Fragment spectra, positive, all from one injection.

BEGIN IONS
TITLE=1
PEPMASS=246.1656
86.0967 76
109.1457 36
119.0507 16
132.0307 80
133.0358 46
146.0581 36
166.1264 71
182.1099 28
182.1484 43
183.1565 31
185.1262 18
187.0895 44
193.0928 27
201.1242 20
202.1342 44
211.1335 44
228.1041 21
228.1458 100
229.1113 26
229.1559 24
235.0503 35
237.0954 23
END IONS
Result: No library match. Formula: undetermined. Precursor loses CH2O2 + H2O to 182.1484. Low-mass fragments fit 86.0967 C5H12N+. Possible markers: 86.0967 (leucine or isoleucine immonium). Observed at 2.0 min.

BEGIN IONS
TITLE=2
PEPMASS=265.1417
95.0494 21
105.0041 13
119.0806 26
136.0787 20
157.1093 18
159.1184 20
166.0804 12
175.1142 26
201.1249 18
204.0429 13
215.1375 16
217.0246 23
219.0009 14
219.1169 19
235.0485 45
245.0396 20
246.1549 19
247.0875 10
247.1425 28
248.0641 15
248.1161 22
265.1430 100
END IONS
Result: Best ion formula, uncertain: C15H21O4+. A better scan would help confirm this. Much of the strong signal is not assigned to this ion. Observed at 2.1 min.

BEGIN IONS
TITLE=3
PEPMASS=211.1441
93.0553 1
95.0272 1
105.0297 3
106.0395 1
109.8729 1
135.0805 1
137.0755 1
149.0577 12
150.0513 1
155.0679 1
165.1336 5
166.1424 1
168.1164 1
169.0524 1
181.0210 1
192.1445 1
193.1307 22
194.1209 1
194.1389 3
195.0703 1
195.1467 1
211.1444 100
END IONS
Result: The ion is C11H19N2O2+. A better scan would help confirm this. Observed at 2.1 min.

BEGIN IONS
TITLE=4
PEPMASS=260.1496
109.0672 7
146.0460 6 C5H8NO4+
163.1102 11 C11H15O+ (loss of CH7NO4)
166.1159 9
181.1223 6 C11H17O2+ (loss of CH5NO3)
182.1124 8
182.1516 20
184.1332 100 C10H18NO2+ (loss of C2H4O3)
196.1173 9 C7H18NO5+ (loss of C5H4)
196.1351 12 C11H18NO2+ (loss of CH2O2 + H2O)
198.1494 10 C11H20NO2+ (loss of CH2O3)
200.1268 16 C10H18NO3+ (loss of C2H4O2)
202.1384 8
208.1355 10
214.1451 7 C11H20NO3+ (loss of CH2O2)
224.1307 27 C12H18NO3+ (loss of 2 H2O)
225.1192 6
226.1448 18
242.1686 13
243.1183 8
244.1500 14
260.1473 97 C12H22NO5+ (precursor)
END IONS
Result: Best ion formula, uncertain: C12H22NO5+. Observed at 2.2 min.

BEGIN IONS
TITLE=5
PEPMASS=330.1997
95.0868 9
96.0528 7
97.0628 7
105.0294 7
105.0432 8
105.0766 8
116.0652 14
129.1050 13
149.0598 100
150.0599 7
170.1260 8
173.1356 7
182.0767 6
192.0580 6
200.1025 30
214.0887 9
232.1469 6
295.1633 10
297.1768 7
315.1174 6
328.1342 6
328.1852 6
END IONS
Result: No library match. Formula: undetermined. Precursor loses H2O + NH3 to 295.1633. Low-mass fragments fit 95.0868 C7H11+. Observed at 2.2 min.

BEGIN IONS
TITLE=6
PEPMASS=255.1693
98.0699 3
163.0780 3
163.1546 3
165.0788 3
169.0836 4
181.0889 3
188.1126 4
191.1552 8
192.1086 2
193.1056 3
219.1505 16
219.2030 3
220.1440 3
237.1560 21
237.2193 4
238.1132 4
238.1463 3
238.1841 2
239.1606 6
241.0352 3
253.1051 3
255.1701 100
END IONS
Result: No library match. Formula: undetermined. Precursor loses 2 H2O to 219.1505, CH2O2 + H2O to 191.1552. Low-mass fragments fit 163.1546 C6H19N4O+. Observed at 2.3 min.

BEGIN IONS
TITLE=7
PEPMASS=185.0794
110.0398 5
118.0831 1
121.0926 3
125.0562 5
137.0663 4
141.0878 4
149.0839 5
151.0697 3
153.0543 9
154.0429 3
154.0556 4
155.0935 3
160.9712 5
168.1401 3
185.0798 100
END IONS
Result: The ion is C9H13O4+. A better scan would help confirm this. Observed at 2.3 min.

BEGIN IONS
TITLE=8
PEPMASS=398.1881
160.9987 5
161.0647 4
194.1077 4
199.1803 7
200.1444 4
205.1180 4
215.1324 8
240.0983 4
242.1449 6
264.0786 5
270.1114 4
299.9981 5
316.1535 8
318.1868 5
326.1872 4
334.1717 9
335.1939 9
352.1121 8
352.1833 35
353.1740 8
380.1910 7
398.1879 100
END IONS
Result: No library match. Formula: undetermined. Precursor loses CH2O2 to 352.1833, CH2O2 + H2O to 334.1717. Observed at 2.3 min.

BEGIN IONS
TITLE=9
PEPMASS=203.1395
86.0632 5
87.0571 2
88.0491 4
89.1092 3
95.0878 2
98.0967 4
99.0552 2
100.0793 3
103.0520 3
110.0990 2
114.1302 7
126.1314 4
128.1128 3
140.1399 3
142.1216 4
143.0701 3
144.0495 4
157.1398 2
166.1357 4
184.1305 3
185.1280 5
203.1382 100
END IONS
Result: Best ion formula, uncertain: C9H19N2O3+. The call may need more than this one scan. Observed at 2.3 min.

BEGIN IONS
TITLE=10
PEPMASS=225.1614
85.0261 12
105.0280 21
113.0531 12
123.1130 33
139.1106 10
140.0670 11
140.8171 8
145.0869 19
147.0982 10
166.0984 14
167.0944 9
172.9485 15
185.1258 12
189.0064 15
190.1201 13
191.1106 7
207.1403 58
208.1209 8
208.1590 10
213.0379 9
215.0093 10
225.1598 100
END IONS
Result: Best ion formula, uncertain: C12H21N2O2+. A better scan would help confirm this. Much of the strong signal is not assigned to this ion. Observed at 2.3 min.

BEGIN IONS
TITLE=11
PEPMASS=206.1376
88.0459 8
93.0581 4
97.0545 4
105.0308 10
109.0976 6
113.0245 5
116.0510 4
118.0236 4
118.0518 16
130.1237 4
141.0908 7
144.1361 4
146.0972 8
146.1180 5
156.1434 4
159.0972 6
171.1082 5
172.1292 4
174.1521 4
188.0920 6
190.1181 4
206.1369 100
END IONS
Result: Best ion formula, uncertain: C9H20NO4+. A better scan would help confirm this. Observed at 2.3 min.

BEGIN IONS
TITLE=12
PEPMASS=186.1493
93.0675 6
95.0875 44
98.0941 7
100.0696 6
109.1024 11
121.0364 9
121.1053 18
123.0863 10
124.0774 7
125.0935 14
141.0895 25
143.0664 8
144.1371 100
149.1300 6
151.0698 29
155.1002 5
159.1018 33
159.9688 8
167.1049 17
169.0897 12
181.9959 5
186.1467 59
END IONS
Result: Best ion formula, uncertain: C10H20NO2+. A better scan would help confirm this. Observed at 2.4 min.

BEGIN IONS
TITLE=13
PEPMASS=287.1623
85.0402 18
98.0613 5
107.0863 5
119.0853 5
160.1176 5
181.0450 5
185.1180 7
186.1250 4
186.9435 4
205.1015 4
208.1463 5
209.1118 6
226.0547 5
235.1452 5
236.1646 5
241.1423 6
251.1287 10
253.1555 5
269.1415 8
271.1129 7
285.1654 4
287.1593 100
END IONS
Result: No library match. Formula: undetermined. Low-mass fragments fit 107.0863 C8H11+, 85.0402 C3H5N2O+. Observed at 2.4 min.

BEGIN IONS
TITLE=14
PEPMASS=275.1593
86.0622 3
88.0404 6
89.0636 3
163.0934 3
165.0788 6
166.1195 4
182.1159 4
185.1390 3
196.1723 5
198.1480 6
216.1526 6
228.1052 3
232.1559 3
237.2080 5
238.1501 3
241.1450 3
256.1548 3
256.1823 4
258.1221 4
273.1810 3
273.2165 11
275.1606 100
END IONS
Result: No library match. Formula: undetermined. Precursor loses HNCO to 232.1559. Low-mass fragments fit 88.0404 C3H6NO2+. Observed at 2.4 min.

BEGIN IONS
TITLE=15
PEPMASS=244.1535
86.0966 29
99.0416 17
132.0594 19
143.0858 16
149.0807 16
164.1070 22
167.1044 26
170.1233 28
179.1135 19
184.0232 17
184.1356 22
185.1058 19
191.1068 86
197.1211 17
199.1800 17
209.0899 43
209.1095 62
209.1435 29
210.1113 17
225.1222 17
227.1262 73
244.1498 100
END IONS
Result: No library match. Formula: undetermined. Precursor loses NH3 to 227.1262. Low-mass fragments fit 86.0966 C5H12N+. Possible markers: 86.0966 (leucine or isoleucine immonium). Observed at 2.4 min.

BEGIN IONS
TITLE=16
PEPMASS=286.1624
114.0630 13
127.0782 6
153.0655 7
153.0908 6 C9H13O2+
156.1182 8
163.0616 6 C6H11O5+
172.0015 7
172.0614 100 C7H10NO4+
172.1245 8
175.1114 6 C12H15O+
187.1266 7
201.0599 6
213.1080 8
240.1613 13 C13H22NO3+ (loss of CH2O2)
241.1092 8 C12H17O5+ (loss of C2H7N)
241.1469 9
267.1403 8
270.1729 8
284.1174 11
284.1509 10
284.2009 7
286.1663 59 C14H24NO5+ (precursor)
END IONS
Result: Likely formula C14H23NO5 ([M+H]+, ion C14H24NO5+). Class: Carboxylic acids and derivatives. A better scan would help confirm this. Observed at 2.5 min.

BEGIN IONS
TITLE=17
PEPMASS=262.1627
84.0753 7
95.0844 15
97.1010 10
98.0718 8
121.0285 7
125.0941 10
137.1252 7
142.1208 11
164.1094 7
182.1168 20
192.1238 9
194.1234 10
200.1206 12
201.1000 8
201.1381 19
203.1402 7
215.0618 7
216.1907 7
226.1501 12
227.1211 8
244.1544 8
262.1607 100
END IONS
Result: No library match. Formula candidates: C12H24NO5+ (score 0.60, explains 48%). If right, neutral C12H23NO5, [M+H]+. Under C12H24NO5+: fragments: 244.1544 C12H22NO4+, 192.1238 C8H18NO4+, 182.1168 C10H16NO2+, 121.0285 C7H5O2+, 97.1010 C7H13+, 95.0844 C7H11+. Precursor loses H2O to 244.1544. Observed at 2.5 min.

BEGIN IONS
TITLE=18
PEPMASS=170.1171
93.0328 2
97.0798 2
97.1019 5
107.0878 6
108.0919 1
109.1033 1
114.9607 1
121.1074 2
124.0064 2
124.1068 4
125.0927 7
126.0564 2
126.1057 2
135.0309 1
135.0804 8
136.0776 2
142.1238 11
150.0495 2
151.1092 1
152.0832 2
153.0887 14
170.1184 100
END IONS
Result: The ion is C9H16NO2+. A better scan would help confirm this. Observed at 2.5 min.

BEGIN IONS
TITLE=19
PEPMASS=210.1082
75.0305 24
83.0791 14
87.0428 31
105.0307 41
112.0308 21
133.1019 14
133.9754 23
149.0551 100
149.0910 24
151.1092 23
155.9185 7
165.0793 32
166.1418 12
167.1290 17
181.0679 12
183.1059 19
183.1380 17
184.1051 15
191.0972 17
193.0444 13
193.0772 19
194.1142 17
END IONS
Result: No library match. Formula: undetermined. Low-mass fragments fit 149.0910 C5H13N2O3+, 133.1019 C10H13+, 87.0428 C4H7O2+. Observed at 2.6 min.

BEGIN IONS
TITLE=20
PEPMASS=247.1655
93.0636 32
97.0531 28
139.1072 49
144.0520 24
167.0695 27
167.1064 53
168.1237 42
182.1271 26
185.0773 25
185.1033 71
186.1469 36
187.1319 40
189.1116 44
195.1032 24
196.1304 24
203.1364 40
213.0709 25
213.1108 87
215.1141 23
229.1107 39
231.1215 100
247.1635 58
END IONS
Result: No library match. Formula: undetermined. Observed at 2.6 min.

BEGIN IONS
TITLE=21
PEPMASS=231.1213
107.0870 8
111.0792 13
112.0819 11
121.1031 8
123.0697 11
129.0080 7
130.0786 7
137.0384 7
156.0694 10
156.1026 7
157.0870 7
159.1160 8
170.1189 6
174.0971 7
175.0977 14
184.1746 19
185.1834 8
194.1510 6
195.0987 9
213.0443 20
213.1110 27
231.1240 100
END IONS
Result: Best ion formula, uncertain: C11H19O5+. A better scan would help confirm this. Observed at 2.6 min.

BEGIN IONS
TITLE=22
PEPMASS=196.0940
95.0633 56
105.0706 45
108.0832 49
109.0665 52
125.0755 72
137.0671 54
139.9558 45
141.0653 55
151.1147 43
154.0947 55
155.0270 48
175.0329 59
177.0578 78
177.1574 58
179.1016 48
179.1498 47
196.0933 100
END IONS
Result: Best ion formula, uncertain: C8H15NNaO3+. This ion alone may not settle the call. Observed at 2.7 min.

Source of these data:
Species: Homo sapiens
MS platform: maXis
Sample metadata: extract: 80% methanol; clinical group: deceased; method: reverse phase C18, positive ESI, maXis II; treatment: decomposition of donor body outdoors; material: skin swab
Data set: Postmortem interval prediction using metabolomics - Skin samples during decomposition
